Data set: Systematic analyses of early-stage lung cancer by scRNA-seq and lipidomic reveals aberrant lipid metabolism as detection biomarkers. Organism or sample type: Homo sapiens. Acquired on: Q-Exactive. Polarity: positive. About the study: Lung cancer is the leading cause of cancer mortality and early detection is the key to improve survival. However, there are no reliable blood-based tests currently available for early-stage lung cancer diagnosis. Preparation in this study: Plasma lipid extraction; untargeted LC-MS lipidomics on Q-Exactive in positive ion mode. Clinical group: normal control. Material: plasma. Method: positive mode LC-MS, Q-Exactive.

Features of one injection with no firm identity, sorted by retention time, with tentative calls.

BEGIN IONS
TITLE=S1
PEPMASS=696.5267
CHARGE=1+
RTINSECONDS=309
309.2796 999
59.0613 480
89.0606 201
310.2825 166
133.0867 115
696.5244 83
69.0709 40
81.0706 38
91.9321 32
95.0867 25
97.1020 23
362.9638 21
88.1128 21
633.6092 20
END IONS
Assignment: [M+NH4]+ of C36H70O11; a weak lead is CCCCCCCCC=CCCCCCCCC(=O)OCCOCCOCCOCCOCCOCCOCCOCCOCCO or something close to it. Class: Fatty Acyls.
Ranked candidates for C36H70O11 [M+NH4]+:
  57% CCCCCCCCC=CCCCCCCCC(=O)OCCOCCOCCOCCOCCOCCOCCOCCOCCO
  43% other
Peak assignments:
  69.0709 = C5H9+
  89.0606 = C4H9O2+
  133.0867 = C6H13O3+
  309.2796 = C20H37O2+
  696.5244 = C36H74NO11+ precursor

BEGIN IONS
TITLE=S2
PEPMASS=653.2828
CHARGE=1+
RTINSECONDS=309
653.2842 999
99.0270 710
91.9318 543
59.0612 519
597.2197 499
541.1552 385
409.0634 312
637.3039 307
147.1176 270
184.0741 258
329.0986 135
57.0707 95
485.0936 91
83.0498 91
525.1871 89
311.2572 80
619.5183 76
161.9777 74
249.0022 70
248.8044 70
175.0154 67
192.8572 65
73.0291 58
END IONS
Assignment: Neutral losses: C4H8 to 597.2197. Small ions: 147.1176 C11H15+, 73.0291 C3H5O2+, 59.0612 C2H7N2+, 57.0707 C4H9+.

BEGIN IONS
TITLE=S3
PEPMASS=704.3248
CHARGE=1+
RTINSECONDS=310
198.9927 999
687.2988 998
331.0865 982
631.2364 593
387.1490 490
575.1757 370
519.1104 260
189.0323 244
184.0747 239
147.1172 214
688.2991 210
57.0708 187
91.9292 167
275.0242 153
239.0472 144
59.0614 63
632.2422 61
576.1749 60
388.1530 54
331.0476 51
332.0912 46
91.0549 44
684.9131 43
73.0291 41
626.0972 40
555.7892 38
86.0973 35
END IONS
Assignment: Neutral losses: NH3 to 687.2988. Small ions: 59.0614 C2H7N2+, 57.0708 C4H9+.

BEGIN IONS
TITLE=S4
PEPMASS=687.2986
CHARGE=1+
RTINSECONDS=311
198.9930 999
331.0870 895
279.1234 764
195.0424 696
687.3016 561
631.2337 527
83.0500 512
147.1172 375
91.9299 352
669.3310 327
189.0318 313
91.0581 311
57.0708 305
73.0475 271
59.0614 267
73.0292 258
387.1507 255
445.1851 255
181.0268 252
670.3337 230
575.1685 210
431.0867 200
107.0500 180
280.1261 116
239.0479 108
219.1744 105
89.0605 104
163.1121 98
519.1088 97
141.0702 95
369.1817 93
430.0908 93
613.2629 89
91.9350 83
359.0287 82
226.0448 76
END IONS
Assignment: Small ions: 89.0605 C4H9O2+, 73.0292 C3H5O2+, 59.0614 C2H7N2+, 57.0708 C4H9+.

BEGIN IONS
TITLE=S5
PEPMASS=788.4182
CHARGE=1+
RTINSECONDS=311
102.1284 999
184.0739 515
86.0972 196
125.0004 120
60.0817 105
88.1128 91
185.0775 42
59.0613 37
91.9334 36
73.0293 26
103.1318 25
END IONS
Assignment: Small ions: 102.1284 C6H16N+, 88.1128 C5H14N+, 86.0972 C5H12N+, 60.0817 C3H10N+.

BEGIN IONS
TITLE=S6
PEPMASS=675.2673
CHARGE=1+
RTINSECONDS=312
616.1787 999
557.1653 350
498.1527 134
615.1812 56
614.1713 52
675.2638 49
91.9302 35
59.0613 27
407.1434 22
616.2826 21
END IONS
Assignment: Tentative composition C33H50KO8P2+. Another ion of the same compound would help confirm this.

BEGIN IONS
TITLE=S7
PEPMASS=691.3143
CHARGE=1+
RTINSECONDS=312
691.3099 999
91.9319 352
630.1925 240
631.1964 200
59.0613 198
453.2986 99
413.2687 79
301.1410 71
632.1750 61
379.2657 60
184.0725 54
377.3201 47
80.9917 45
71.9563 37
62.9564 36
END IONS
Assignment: Tentative composition C34H54NaO9P2+. Another ion of the same compound would help confirm this.

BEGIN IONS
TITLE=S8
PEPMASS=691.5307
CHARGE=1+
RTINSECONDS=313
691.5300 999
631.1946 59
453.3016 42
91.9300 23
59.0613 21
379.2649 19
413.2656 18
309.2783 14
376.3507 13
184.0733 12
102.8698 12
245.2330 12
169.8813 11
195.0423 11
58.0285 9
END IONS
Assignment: Small ions: 59.0613 C2H7N2+, 58.0285 C2H4NO+.

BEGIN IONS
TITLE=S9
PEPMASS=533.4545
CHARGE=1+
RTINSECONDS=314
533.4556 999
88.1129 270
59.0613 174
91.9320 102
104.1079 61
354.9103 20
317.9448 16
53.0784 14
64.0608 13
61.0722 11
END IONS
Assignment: The ion is C32H62NaO4+. Another ion of the same compound would help confirm this.

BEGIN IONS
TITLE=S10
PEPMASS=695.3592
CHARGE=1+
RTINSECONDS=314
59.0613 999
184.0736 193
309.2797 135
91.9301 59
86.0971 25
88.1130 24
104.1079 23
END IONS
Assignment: Tentative composition C35H57N2O8P2+. Another ion of the same compound would help confirm this.
Peak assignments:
  59.0613 = C2H7N2+
  184.0736 = C5H15NO4P+
  309.2797 = C20H37O2+

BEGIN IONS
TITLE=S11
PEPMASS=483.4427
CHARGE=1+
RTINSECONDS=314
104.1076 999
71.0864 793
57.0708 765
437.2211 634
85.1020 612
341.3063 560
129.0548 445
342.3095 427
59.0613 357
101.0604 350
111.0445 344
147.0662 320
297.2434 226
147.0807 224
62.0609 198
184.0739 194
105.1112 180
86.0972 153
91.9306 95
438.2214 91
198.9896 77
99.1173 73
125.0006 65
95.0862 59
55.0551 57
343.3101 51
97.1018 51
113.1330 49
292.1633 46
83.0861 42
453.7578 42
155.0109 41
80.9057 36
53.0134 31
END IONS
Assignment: Small ions: 104.1076 C5H14NO+, 99.1173 C7H15+, 97.1018 C7H13+, 95.0862 C7H11+, 86.0972 C5H12N+, 85.1020 C6H13+, 71.0864 C5H11+, 62.0609 C2H8NO+, 59.0613 C2H7N2+, 57.0708 C4H9+, 55.0551 C4H7+.

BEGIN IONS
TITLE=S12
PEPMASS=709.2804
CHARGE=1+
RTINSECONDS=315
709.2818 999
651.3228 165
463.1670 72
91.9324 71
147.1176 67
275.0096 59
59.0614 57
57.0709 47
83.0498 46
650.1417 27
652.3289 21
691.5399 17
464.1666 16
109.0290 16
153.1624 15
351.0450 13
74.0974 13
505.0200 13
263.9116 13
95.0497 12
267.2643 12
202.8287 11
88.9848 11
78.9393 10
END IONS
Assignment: Small ions: 147.1176 C11H15+, 74.0974 C4H12N+, 59.0614 C2H7N2+, 57.0709 C4H9+.

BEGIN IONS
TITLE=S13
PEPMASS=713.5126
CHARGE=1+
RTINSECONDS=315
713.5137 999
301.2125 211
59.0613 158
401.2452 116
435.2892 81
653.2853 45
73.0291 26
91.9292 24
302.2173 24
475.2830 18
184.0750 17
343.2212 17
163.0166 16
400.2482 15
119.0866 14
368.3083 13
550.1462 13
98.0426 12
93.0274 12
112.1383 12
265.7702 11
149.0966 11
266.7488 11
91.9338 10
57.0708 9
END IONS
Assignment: Small ions: 119.0866 C9H11+, 73.0291 C3H5O2+, 59.0613 C2H7N2+.

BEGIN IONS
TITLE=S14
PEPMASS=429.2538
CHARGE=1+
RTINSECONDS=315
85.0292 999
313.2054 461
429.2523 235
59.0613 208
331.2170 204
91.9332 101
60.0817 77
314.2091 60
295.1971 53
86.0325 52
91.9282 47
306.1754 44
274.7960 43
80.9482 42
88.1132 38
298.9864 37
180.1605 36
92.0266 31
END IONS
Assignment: Tentative formulas, best first: C28H33N2O2+ (score 0.48, explains 67%). Small ions: 85.0292 C4H5O2+, 60.0817 C3H10N+, 59.0613 C2H7N2+.

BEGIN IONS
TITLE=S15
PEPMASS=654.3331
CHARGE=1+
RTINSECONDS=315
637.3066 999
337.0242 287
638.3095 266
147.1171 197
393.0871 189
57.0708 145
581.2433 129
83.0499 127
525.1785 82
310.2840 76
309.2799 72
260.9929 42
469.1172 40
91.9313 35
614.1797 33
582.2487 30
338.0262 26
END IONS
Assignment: Tentatively CC(C)(C)c1ccc(OP2(=O)OCC3(CO2)COP(=O)(Oc2ccc(C(C)(C)C)cc2C(C)(C)C)OC3)c(C(C)(C)C)c1 (C33H50O8P2, [M+NH4]+).
Ranked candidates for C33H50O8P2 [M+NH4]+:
  62% CC(C)(C)c1ccc(OP2(=O)OCC3(CO2)COP(=O)(Oc2ccc(C(C)(C)C)cc2C(C)(C)C)OC3)c(C(C)(C)C)c1
  38% other
Peak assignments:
  57.0708 = C4H9+
  83.0499 = C5H7O+
  147.1171 = C11H15+
  260.9929 = C5H11O8P2+
  309.2799 = C20H37O2+
  393.0871 = C15H23O8P2+
  469.1172 = C21H27O8P2+
  581.2433 = C29H43O8P2+
  637.3066 = C33H51O8P2+

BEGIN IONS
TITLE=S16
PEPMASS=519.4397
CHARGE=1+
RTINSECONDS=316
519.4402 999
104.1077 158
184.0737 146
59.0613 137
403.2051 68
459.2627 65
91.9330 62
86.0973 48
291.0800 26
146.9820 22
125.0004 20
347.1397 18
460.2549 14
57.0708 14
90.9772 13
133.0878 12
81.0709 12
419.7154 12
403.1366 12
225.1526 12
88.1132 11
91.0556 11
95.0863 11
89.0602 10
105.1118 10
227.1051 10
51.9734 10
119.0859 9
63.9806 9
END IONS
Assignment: Small ions: 104.1077 C5H14NO+, 95.0863 C7H11+, 91.0556 C7H7+, 89.0602 C4H9O2+, 88.1132 C5H14N+, 86.0973 C5H12N+, 81.0709 C6H9+, 59.0613 C2H7N2+, 57.0708 C4H9+.
